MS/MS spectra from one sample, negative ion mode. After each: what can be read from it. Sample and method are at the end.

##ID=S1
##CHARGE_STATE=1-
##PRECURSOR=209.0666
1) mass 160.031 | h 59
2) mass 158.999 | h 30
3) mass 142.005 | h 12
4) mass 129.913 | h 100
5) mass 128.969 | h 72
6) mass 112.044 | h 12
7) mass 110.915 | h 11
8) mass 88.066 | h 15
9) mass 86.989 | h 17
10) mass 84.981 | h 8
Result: Tentative composition C7H13O7-. A better scan would help confirm this. Much of the strong signal is not assigned to this ion. Retention time: 14.0 min. Energy setting: 35.

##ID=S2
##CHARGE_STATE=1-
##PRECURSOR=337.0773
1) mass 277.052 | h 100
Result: Tentatively ascorbyl glucoside, O=C1OC(C(O)CO)C(O)=C1OC1OC(CO)C(O)C(O)C1O or a related isomer (C12H18O11, [M-H]-). Much of the strong signal is not assigned to this ion. Retention time: 14.0 min. Energy setting: 35.

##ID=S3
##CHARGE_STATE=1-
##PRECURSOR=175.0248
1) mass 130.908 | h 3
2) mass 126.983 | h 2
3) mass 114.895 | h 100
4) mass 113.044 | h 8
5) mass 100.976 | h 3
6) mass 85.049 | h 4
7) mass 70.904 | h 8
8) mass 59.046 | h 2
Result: Tentative composition C6H7O6-. Much of the strong signal is not assigned to this ion. Retention time: 14.0 min. Energy setting: 35.

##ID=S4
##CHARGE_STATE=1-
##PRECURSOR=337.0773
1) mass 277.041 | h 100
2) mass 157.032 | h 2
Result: Tentative composition C12H17O11-. A better scan would help confirm this. Much of the strong signal is not assigned to this ion. Retention time: 14.1 min. Energy setting: 35.

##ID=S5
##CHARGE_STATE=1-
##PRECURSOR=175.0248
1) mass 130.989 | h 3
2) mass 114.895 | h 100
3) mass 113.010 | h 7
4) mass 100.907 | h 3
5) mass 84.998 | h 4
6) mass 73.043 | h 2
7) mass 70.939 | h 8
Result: Tentative composition C6H7O6-. A better scan would help confirm this. Much of the strong signal is not assigned to this ion. Retention time: 14.1 min. Energy setting: 35.

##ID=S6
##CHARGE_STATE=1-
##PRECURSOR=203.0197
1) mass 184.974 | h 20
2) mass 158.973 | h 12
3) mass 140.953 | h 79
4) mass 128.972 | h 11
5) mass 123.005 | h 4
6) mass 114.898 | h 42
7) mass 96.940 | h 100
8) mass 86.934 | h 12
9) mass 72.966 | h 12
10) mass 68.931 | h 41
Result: Reads as inorganic or metal-containing ion. Estimated probability 0.65. The spectrum may be mixed. Retention time: 14.2 min. Energy setting: 35.

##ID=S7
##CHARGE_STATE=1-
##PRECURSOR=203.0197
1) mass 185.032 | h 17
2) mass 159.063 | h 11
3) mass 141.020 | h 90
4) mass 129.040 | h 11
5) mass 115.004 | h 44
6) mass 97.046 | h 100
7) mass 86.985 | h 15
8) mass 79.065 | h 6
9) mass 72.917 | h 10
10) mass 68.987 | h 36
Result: Tentative composition C7H7O7-. Much of the strong signal is not assigned to this ion. The spectrum may be mixed. Retention time: 14.2 min. Energy setting: 35.

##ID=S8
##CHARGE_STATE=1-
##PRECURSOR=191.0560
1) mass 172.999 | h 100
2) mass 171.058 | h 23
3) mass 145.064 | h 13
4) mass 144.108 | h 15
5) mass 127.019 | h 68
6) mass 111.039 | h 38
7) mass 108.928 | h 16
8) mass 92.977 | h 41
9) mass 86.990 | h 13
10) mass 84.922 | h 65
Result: Tentative composition C7H11O6-. Much of the strong signal is not assigned to this ion. Retention time: 14.3 min. Energy setting: 35.

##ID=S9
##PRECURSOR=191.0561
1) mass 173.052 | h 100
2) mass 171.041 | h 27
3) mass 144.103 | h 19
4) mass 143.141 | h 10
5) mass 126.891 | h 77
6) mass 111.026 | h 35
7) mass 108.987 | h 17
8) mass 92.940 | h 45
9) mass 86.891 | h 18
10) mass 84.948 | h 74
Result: Tentative composition C7H11O6-. A better scan would help confirm this. Much of the strong signal is not assigned to this ion. The spectrum may be mixed. Retention time: 14.3 min. Energy setting: 35.

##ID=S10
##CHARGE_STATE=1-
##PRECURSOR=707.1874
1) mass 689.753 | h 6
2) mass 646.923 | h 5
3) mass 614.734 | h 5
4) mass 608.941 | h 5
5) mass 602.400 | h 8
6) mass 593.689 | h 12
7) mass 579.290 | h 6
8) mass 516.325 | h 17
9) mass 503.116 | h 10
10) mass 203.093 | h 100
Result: Ranked ion formulas (unconfirmed): C38H31N2O12-, score 0.30. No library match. Retention time: 14.5 min. Energy setting: 35.

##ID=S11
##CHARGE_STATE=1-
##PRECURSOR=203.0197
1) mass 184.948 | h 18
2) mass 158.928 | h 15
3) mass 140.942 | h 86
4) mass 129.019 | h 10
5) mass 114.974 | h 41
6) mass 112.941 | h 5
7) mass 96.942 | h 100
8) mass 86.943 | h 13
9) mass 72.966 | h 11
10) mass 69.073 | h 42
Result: Reads as inorganic or metal-containing ion. Estimated probability 0.65. Retention time: 14.6 min. Energy setting: 35.

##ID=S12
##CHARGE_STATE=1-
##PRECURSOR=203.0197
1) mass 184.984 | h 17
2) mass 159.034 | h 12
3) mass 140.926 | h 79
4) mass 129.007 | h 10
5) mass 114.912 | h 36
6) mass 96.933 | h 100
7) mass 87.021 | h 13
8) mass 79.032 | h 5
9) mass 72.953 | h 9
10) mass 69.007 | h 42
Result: Reads as inorganic or metal-containing ion. Estimated probability 0.65. The spectrum may be mixed. Retention time: 14.9 min. Energy setting: 35.

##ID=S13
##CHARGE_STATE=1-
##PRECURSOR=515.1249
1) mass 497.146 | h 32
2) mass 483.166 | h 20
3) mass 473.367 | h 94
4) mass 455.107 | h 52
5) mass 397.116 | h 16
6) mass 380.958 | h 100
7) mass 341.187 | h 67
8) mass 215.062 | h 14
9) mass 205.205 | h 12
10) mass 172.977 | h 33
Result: Tentative composition C18H27O17-. Another ion of the same compound would help confirm this. Much of the strong signal is not assigned to this ion. Retention time: 14.9 min. Energy setting: 35.

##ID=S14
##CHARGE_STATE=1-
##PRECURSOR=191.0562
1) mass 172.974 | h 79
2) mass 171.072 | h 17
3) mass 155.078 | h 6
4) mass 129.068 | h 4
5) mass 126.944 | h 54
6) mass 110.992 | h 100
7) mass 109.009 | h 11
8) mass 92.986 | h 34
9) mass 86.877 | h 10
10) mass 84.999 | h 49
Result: Tentative composition C7H11O6-. Much of the strong signal is not assigned to this ion. Retention time: 15.0 min. Energy setting: 35.

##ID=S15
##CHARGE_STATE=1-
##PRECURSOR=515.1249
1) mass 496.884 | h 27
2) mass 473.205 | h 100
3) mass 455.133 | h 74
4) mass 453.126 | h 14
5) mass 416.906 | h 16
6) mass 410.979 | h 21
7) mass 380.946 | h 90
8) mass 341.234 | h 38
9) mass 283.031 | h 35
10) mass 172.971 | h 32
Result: Tentative composition C18H27O17-. Another ion of the same compound would help confirm this. Much of the strong signal is not assigned to this ion. Retention time: 15.0 min. Energy setting: 35.

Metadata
Listed for the study as a whole: Petroselinum crispum, blank sample
Acquired on: LTQ-FT (Thermo Fisher Scientific)
This injection: organism: Petroselinum crispum; treatment: greenhouse grown, 15N labeled; tissue: shoot; cultivar: Paramount
Title: LC-MS analysis of parsley
